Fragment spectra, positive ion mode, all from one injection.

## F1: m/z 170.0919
#1 56.050/5 <C3H6N+ loss of C4H6N2O2>
#2 68.050/5 <C4H6N+ loss of C3H6N2O2>
#3 81.045/3
#4 83.061/21 <C4H7N2+ loss of C3H5NO2>
#5 96.068/12
#6 97.076/6 <C5H9N2+ loss of C2H3NO2>
#7 109.076/19 <C6H9N2+ loss of CH3NO2>
#8 124.087/100 <C6H10N3+ loss of CH2O2>
Annotation: [M+H]+ of C7H11N3O2, probably 1-Methyl-L-histidine, Cn1cnc(CC(N)C(=O)O)c1. Eluted at 1933 s.
Candidates for C7H11N3O2 [M+H]+, with the chance of each: 1-Methyl-L-histidine, Cn1cnc(CC(N)C(=O)O)c1: 0.88; not listed: 0.12

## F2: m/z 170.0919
#1 56.050/6 <C3H6N+ loss of C4H6N2O2>
#2 68.050/4 <C4H6N+ loss of C3H6N2O2>
#3 81.045/4
#4 83.061/27 <C4H7N2+ loss of C3H5NO2>
#5 96.068/11
#6 97.076/5 <C5H9N2+ loss of C2H3NO2>
#7 109.076/18 <C6H9N2+ loss of CH3NO2>
#8 124.087/100 <C6H10N3+ loss of CH2O2>
#9 125.070/3
Annotation: [M+H]+ of C7H11N3O2, probably 1-Methyl-L-histidine, Cn1cnc(CC(N)C(=O)O)c1. Eluted at 1898 s.
Candidates for C7H11N3O2 [M+H]+, with the chance of each: 1-Methyl-L-histidine, Cn1cnc(CC(N)C(=O)O)c1: 0.88; not listed: 0.12

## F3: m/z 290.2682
#1 44.050/27 <C2H6N+>
#2 56.050/39 <C3H6N+>
#3 58.065/13 <C3H8N+>
#4 88.075/30 <C4H10NO+>
#5 105.977/12
#6 122.081/15 <C4H12NO3+ loss of C12H24>
#7 216.975/11
#8 242.246/69 <C15H32NO+ loss of CH4O2>
#9 273.091/14
#10 290.268/100 <C16H36NO3+ precursor>
Annotation: Ion formula probably C16H36NO3+. Eluted at 1878 s.
Candidates for C16H35NO3 [M+H]+, with the chance of each: N,N-bis(2-hydroxyethyl)dodecan-1-amine oxide, CCCCCCCCCCCC[N+]([O-])(CCO)CCO: 0.55; not listed: 0.45

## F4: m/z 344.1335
#1 89.060/16 <C4H9O2+>
#2 97.028/12 <C5H5O2+>
#3 136.075/30 <C8H10NO+>
#4 148.074/14
#5 165.054/44 <C9H9O3+ loss of C6H13NO5>
#6 182.080/38 <C9H12NO3+ loss of C6H10O5>
#7 194.080/15 <C10H12NO3+ loss of C5H10O5>
#8 280.116/73 <C14H18NO5+ loss of CH2O2 + H2O>
#9 308.112/100 <C15H18NO6+ loss of 2 H2O>
#10 326.123/81 <C15H20NO7+ loss of H2O>
Annotation: [M+H]+ of C15H21NO8; probably N-Fructosyl tyrosine, O=C(O)C(Cc1ccc(O)cc1)NCC1(O)OC(CO)C(O)C1O or a near isomer. Eluted at 1884 s.
Candidates for C15H21NO8 [M+H]+, with the chance of each: N-Fructosyl tyrosine, O=C(O)C(Cc1ccc(O)cc1)NCC1(O)OC(CO)C(O)C1O: 0.26; N-(1-deoxy-fructopyranos-1-yl)-tyrosine betaine, O=C(O)C(Cc1ccc(O)cc1)NCC1(O)OCC(O)C(O)C1O: 0.15; O=C(O)C(Cc1ccc(O)cc1)NCC(=O)C(O)C(O)C(O)CO: 0.03; not listed: 0.56

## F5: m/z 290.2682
#1 57.071/32 <C4H9+>
#2 58.067/11
#3 74.060/15 <C3H8NO+>
#4 86.059/8 <C4H8NO+>
#5 88.075/19 <C4H10NO+>
#6 104.068/9
#7 122.083/13
#8 227.139/8
#9 242.248/100 <C15H32NO+ loss of CH4O2>
#10 290.268/98 <C16H36NO3+ precursor>
Annotation: [M+H]+ of C16H35NO3; a weak lead is N,N-bis(2-hydroxyethyl)dodecan-1-amine oxide, CCCCCCCCCCCC[N+]([O-])(CCO)CCO or something close to it. Likely class: Organonitrogen compounds. Eluted at 1847 s.
Candidates for C16H35NO3 [M+H]+, with the chance of each: N,N-bis(2-hydroxyethyl)dodecan-1-amine oxide, CCCCCCCCCCCC[N+]([O-])(CCO)CCO: 0.30; not listed: 0.70

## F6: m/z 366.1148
#1 81.070/15 <C6H9+>
#2 143.030/29
#3 201.059/33
#4 202.068/21 <C6H13NNaO5+ loss of C9H8O3>
#5 204.061/18
#6 246.075/37 <C13H12NO4+ loss of C2H9NaO4>
#7 286.102/23
#8 304.114/23 <C14H19NNaO5+ loss of CH2O3>
#9 348.106/18 <C15H19NNaO7+ loss of H2O>
#10 366.116/100 <C15H21NNaO8+ precursor>
Annotation: Ion formula probably C15H21NNaO8+. This scan alone may not settle the call. Eluted at 1861 s.

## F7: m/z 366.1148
#1 53.001/13 <CH2NaO+>
#2 143.031/33 <C4H8NaO4+>
#3 173.041/11 <C5H10NaO5+ loss of C10H11NO3>
#4 202.077/11
#5 204.061/14
#6 246.071/60
#7 247.073/16
#8 286.104/17 <C14H17NNaO4+ loss of CH4O4>
#9 348.104/26 <C15H19NNaO7+ loss of H2O>
#10 366.116/100 <C15H21NNaO8+ precursor>
Annotation: Ion formula probably C15H21NNaO8+. This scan alone may not settle the call. Eluted at 1895 s.

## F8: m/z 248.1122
#1 58.065/100 <C3H8N+ loss of C7H10O6>
#2 69.071/42 <C5H9+ loss of C5H9NO6>
#3 81.033/47 <C5H5O+ loss of C5H13NO5>
#4 98.059/90 <C5H8NO+ loss of C5H10O5>
#5 124.087/80
#6 148.087/44
#7 184.094/31
#8 202.110/36
#9 203.032/40
#10 230.100/85
Annotation: Ion formula probably C10H18NO6+. Eluted at 1936 s.

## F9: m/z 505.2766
#1 84.079/5
#2 130.085/6
#3 147.114/5
#4 212.104/14
#5 229.144/5
#6 359.173/7
#7 430.210/12 <C21H28N5O5+ loss of C3H9NO>
#8 448.222/9
#9 488.245/18
#10 505.276/100 <C24H37N6O6+ precursor>
Annotation: Ion formula probably C24H37N6O6+. Eluted at 1859 s.

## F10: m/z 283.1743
#1 45.034/100 <C2H5O+>
#2 56.049/10
#3 86.056/5
#4 89.060/57 <C4H9O2+ loss of C8H18O5>
#5 110.070/14
#6 151.091/7
#7 177.086/8
Annotation: [M+H]+ of C12H26O7; best candidate, uncertain: Hexaethylene glycol, OCCOCCOCCOCCOCCOCCO. Eluted at 1938 s.
Candidates for C12H26O7 [M+H]+, with the chance of each: Hexaethylene glycol, OCCOCCOCCOCCOCCOCCO: 0.68; not listed: 0.32

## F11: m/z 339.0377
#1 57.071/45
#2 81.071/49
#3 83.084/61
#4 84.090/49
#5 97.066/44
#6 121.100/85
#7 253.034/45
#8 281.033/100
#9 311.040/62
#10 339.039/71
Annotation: Small ions: 83.084 C6H11+, 81.071 C6H9+, 57.071 C4H9+. Formula: undetermined. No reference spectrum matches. Eluted at 1901 s.

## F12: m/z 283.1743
#1 43.017/4
#2 45.034/100 <C2H5O+>
#3 73.040/11
#4 87.043/4
#5 89.059/64 <C4H9O2+ loss of C8H18O5>
#6 109.104/3
#7 133.084/17
#8 175.111/5
#9 177.087/13
#10 238.212/4
Annotation: [M+H]+ of C12H26O7; best candidate, uncertain: Hexaethylene glycol, OCCOCCOCCOCCOCCOCCO. The call may need more than this one scan. Eluted at 1834 s.
Candidates for C12H26O7 [M+H]+, with the chance of each: Hexaethylene glycol, OCCOCCOCCOCCOCCOCCO: 0.52; not listed: 0.48

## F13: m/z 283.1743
#1 45.034/100 <C2H5O+>
#2 46.030/14
#3 72.043/9
#4 89.060/32 <C4H9O2+ loss of C8H18O5>
#5 141.088/5
#6 156.075/6
#7 177.088/13
#8 177.106/14
#9 178.091/5
#10 265.123/5
Annotation: [M+H]+ of C12H26O7, probably Hexaethylene glycol, OCCOCCOCCOCCOCCOCCO. Likely class: Organooxygen compounds. This scan alone may not settle the call. Eluted at 1905 s.
Candidates for C12H26O7 [M+H]+, with the chance of each: Hexaethylene glycol, OCCOCCOCCOCCOCCOCCO: 0.81; not listed: 0.19

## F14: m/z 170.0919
#1 52.949/4
#2 56.051/5
#3 67.052/6
#4 72.044/6 <C3H6NO+ loss of C4H6N2O>
#5 83.061/25 <C4H7N2+ loss of C3H5NO2>
#6 93.974/11
#7 96.068/29
#8 97.076/6 <C5H9N2+ loss of C2H3NO2>
#9 109.075/16 <C6H9N2+ loss of CH3NO2>
#10 124.087/100 <C6H10N3+ loss of CH2O2>
Annotation: [M+H]+ of C7H11N3O2, probably 1-Methyl-L-histidine, Cn1cnc(CC(N)C(=O)O)c1. Likely class: Carboxylic acids and derivatives. Eluted at 1865 s.
Candidates for C7H11N3O2 [M+H]+, with the chance of each: 1-Methyl-L-histidine, Cn1cnc(CC(N)C(=O)O)c1: 0.86; not listed: 0.14

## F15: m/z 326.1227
#1 107.049/23 <C7H7O+>
#2 127.039/30 <C6H7O3+ loss of C9H13NO4>
#3 136.075/49 <C8H10NO+ loss of C7H10O6>
#4 144.064/25
#5 148.075/50 <C9H10NO+ loss of C6H10O6>
#6 165.054/61 <C9H9O3+ loss of C6H11NO4>
#7 182.081/30 <C9H12NO3+ loss of C6H8O4>
#8 194.080/24 <C10H12NO3+ loss of C5H8O4>
#9 280.116/100
#10 308.110/72
Annotation: The ion is C15H20NO7+. Eluted at 1885 s.

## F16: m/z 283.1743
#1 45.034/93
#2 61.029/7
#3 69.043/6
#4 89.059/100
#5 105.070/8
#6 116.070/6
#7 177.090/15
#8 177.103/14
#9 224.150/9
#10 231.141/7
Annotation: Ranked ion formulas (unconfirmed): C12H27O7+ (score 0.50, explains 44%). If right, neutral C12H26O7, [M+H]+. Assuming C12H27O7+: fragments: 105.070 C8H9+, 89.059 C4H9O2+, 61.029 C2H5O2+, 45.034 C2H5O+. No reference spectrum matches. Eluted at 1871 s.

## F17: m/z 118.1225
#1 44.050/22 <C2H6N+ loss of C4H10O>
#2 45.034/10 <C2H5O+ loss of C4H11N>
#3 58.065/92 <C3H8N+ loss of C3H8O>
#4 59.073/100
#5 72.081/10 <C4H10N+ loss of C2H6O>
#6 100.112/4
#7 118.121/5
Annotation: [M+H]+ of C6H15NO, probably N,N-Diethylethanolamine, CCN(CC)CCO. Likely class: Organonitrogen compounds. Eluted at 1890 s.
Candidates for C6H15NO [M+H]+, with the chance of each: N,N-Diethylethanolamine, CCN(CC)CCO: 0.80; not listed: 0.20

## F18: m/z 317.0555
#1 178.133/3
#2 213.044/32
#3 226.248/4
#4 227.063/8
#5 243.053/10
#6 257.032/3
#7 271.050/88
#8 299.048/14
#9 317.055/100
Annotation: Precursor loses CH2O2 to 271.050. Ranked ion formulas (unconfirmed): C15H10FN2O5+ (score 0.68, explains 65%); C13H14N2NaO4S+ (score 0.09, explains 66%). If right, neutral C15H9FN2O5, [M+H]+. Assuming C15H10FN2O5+: main product ions: 299.048 C15H8FN2O4+, 271.050 C14H8FN2O3+, 227.063 C13H8FN2O+. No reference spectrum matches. Eluted at 1923 s.

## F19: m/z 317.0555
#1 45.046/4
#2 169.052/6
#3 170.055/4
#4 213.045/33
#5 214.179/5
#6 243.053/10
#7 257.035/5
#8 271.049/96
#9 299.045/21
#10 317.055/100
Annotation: Precursor loses H2O to 299.045, CH2O2 to 271.049. Ranked ion formulas (unconfirmed): C10H13N4O6S+ (score 0.19, explains 76%); C13H14N2NaO4S+ (score 0.11, explains 76%). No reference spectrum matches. Eluted at 1889 s.

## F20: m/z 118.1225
#1 44.050/17 <C2H6N+ loss of C4H10O>
#2 45.035/3
#3 58.066/65 <C3H8N+ loss of C3H8O>
#4 59.073/100
#5 72.081/8 <C4H10N+ loss of C2H6O>
#6 74.097/6 <C4H12N+ loss of C2H4O>
#7 100.112/7 <C6H14N+ loss of H2O>
#8 118.120/4
Annotation: [M+H]+ of C6H15NO, probably N,N-Diethylethanolamine, CCN(CC)CCO. Eluted at 1854 s.
Candidates for C6H15NO [M+H]+, with the chance of each: N,N-Diethylethanolamine, CCN(CC)CCO: 0.80; not listed: 0.20

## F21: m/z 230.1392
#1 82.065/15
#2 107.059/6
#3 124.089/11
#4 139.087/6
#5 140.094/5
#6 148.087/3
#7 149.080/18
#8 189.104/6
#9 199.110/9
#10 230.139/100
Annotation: The ion is C12H16N5+. This scan alone may not settle the call. Eluted at 1899 s.

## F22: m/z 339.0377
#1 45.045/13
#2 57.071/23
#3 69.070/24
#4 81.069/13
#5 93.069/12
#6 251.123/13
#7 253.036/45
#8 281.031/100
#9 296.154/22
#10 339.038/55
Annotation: Small ions: 81.069 C6H9+, 69.070 C5H9+, 57.071 C4H9+. Formula: undetermined. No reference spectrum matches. Eluted at 1840 s.

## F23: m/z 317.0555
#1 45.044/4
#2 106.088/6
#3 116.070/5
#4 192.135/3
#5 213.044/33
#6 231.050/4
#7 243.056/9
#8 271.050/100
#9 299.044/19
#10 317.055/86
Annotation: Precursor loses H2O to 299.044, CH2O2 to 271.050. Ranked ion formulas (unconfirmed): C10H13N4O6S+ (score 0.15, explains 90%). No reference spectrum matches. Eluted at 1853 s.

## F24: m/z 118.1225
#1 44.050/13 <C2H6N+ loss of C4H10O>
#2 45.034/5 <C2H5O+ loss of C4H11N>
#3 58.066/63 <C3H8N+ loss of C3H8O>
#4 59.073/100
#5 72.081/12 <C4H10N+ loss of C2H6O>
#6 74.095/4
#7 100.112/13 <C6H14N+ loss of H2O>
#8 118.121/5 <C6H16NO+ precursor>
Annotation: [M+H]+ of C6H15NO, probably N,N-Diethylethanolamine, CCN(CC)CCO. Eluted at 1924 s.
Candidates for C6H15NO [M+H]+, with the chance of each: N,N-Diethylethanolamine, CCN(CC)CCO: 0.80; not listed: 0.20

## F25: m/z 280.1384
#1 72.081/100 <C4H10N+>
#2 73.028/36 <C3H5O2+>
#3 81.070/30 <C6H9+ loss of C5H13NO7>
#4 118.087/72 <C5H12NO2+ loss of C6H10O5>
#5 119.016/52
#6 148.075/31 <C9H10NO+ loss of C2H12O6>
#7 191.091/32 <C8H15O5+ loss of C3H7NO2>
#8 216.120/95
#9 244.114/34
#10 263.205/28
Annotation: C11H22NO7+; most likely C11H21NO7 as [M+H]+. No structure assigned. Likely class: Carboxylic acids and derivatives. Eluted at 1847 s.
Candidates for C11H21NO7 [M+H]+, with the chance of each: N-(1-Deoxy-1-fructosyl)valine, CC(C)C(NCC1(O)OC(CO)C(O)C1O)C(=O)O: 0.15; Fructosyl valine, CC(C)C(NC1(CO)OC(CO)C(O)C1O)C(=O)O: 0.15; CC(C)C(NCC(=O)C(O)C(O)C(O)CO)C(=O)O: 0.11; N-(1-deoxy-fructopyranos-1-yl)-valine betaine, CC(C)C(NCC1(O)OCC(O)C(O)C1O)C(=O)O: 0.08; not listed: 0.51

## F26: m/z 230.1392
#1 42.034/11 <C2H4N+ loss of C10H12N4>
#2 82.065/4 <C5H8N+ loss of C7H8N4>
#3 85.951/7
#4 107.060/12 <C6H7N2+ loss of C6H9N3>
#5 124.087/14 <C6H10N3+ loss of C6H6N2>
#6 136.076/4
#7 148.087/12 <C8H10N3+ loss of C4H6N2>
#8 149.108/11 <C9H13N2+ loss of C3H3N3>
#9 187.058/11
#10 230.139/100 <C12H16N5+ precursor>
Annotation: The ion is C12H16N5+. Likely class: Diazines. This scan alone may not settle the call. Eluted at 1931 s.

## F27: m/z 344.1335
#1 45.034/38 <C2H5O+>
#2 45.044/36
#3 89.059/32 <C4H9O2+>
#4 133.085/34
#5 148.075/67 <C9H10NO+ loss of C6H12O7>
#6 165.055/50 <C9H9O3+ loss of C6H13NO5>
#7 182.082/61
#8 280.119/80 <C14H18NO5+ loss of CH2O2 + H2O>
#9 308.112/100 <C15H18NO6+ loss of 2 H2O>
#10 326.121/97 <C15H20NO7+ loss of H2O>
Annotation: [M+H]+ of C15H21NO8; probably N-Fructosyl tyrosine, O=C(O)C(Cc1ccc(O)cc1)NCC1(O)OC(CO)C(O)C1O or a near isomer. Eluted at 1851 s.
Candidates for C15H21NO8 [M+H]+, with the chance of each: N-Fructosyl tyrosine, O=C(O)C(Cc1ccc(O)cc1)NCC1(O)OC(CO)C(O)C1O: 0.29; N-(1-deoxy-fructopyranos-1-yl)-tyrosine betaine, O=C(O)C(Cc1ccc(O)cc1)NCC1(O)OCC(O)C(O)C1O: 0.13; O=C(O)C(Cc1ccc(O)cc1)NCC(=O)C(O)C(O)C(O)CO: 0.04; O=C(O)C(Cc1ccc(O)cc1)NC1(CO)OC(CO)C(O)C1O: 0.03; not listed: 0.51

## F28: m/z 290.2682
#1 43.055/10 <C3H7+>
#2 56.049/9 <C3H6N+>
#3 58.066/10 <C3H8N+>
#4 88.074/11
#5 118.086/9 <C5H12NO2+ loss of C11H24O>
#6 122.080/10
#7 154.046/13
#8 176.075/10
#9 242.247/51 <C15H32NO+ loss of CH4O2>
#10 290.268/100 <C16H36NO3+ precursor>
Annotation: C16H36NO3+; most likely C16H35NO3 as [M+H]+. No structure assigned. Eluted at 1912 s.

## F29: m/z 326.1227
#1 45.034/44 <C2H5O+>
#2 45.045/33
#3 136.074/87
#4 146.059/38 <C9H8NO+ loss of C6H12O6>
#5 148.074/100
#6 165.054/46 <C9H9O3+ loss of C6H11NO4>
#7 262.113/38
#8 280.116/100 <C14H18NO5+ loss of CH2O2>
#9 308.106/52
#10 326.127/40 <C15H20NO7+ precursor>
Annotation: C15H20NO7+; most likely C15H19NO7 as [M+H]+. No structure assigned. Likely class: Carboxylic acids and derivatives. Eluted at 1850 s.

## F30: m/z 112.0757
#1 42.036/10
#2 43.018/41 <C2H3O+ loss of C4H7N>
#3 43.054/11 <C3H7+ loss of C3H3NO>
#4 55.056/7
#5 56.050/45 <C3H6N+ loss of C3H4O>
#6 70.065/100 <C4H8N+ loss of C2H2O>
#7 84.082/23
#8 95.022/6
Annotation: C6H10NO+; most likely C6H9NO as [M+H]+. No structure assigned. Eluted at 1863 s.
Candidates for C6H9NO [M+H]+, with the chance of each: N-methyl-N-prop-2-ynylacetamide, C#CCN(C)C(C)=O: 0.12; not listed: 0.88

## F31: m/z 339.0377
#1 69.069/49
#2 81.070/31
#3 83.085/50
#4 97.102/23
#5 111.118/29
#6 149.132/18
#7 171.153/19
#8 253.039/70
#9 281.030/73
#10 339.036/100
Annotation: Precursor loses C3H2O3 to 253.039. Small ions: 97.102 C7H13+, 83.085 C6H11+, 81.070 C6H9+, 69.069 C5H9+. Formula: undetermined. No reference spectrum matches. Eluted at 1941 s.

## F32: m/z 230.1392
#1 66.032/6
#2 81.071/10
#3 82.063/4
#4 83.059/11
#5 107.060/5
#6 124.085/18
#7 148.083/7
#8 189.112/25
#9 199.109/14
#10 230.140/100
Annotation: Ion formula probably C12H16N5+. This scan alone may not settle the call. Eluted at 1865 s.

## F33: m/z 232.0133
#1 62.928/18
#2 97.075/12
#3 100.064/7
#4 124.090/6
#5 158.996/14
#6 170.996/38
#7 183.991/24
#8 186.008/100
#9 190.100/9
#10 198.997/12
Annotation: Precursor loses CH2O2 to 186.008. Ranked ion formulas (unconfirmed): C4H12NO6P2+ (score 0.15, explains 36%). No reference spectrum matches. Eluted at 1914 s.

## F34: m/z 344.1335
#1 97.028/19 <C5H5O2+>
#2 136.075/41 <C8H10NO+>
#3 148.075/20 <C9H10NO+ loss of C6H12O7>
#4 165.055/39 <C9H9O3+ loss of C6H13NO5>
#5 182.080/43
#6 194.081/28 <C10H12NO3+ loss of C5H10O5>
#7 280.116/68 <C14H18NO5+ loss of CH2O2 + H2O>
#8 298.126/16 <C14H20NO6+ loss of CH2O2>
#9 308.112/100 <C15H18NO6+ loss of 2 H2O>
#10 326.123/69 <C15H20NO7+ loss of H2O>
Annotation: [M+H]+ of C15H21NO8; probably N-Fructosyl tyrosine, O=C(O)C(Cc1ccc(O)cc1)NCC1(O)OC(CO)C(O)C1O or a near isomer. Eluted at 1919 s.
Candidates for C15H21NO8 [M+H]+, with the chance of each: N-(1-deoxy-fructopyranos-1-yl)-tyrosine betaine, O=C(O)C(Cc1ccc(O)cc1)NCC1(O)OCC(O)C(O)C1O: 0.15; N-Fructosyl tyrosine, O=C(O)C(Cc1ccc(O)cc1)NCC1(O)OC(CO)C(O)C1O: 0.11; O=C(O)C(Cc1ccc(O)cc1)NCC(=O)C(O)C(O)C(O)CO: 0.03; not listed: 0.71

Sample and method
Organism or sample type: Homo sapiens
Acquired on: 6545 Q-TOF LC/MS
Sample metadata: dose: 12 uL injection
Data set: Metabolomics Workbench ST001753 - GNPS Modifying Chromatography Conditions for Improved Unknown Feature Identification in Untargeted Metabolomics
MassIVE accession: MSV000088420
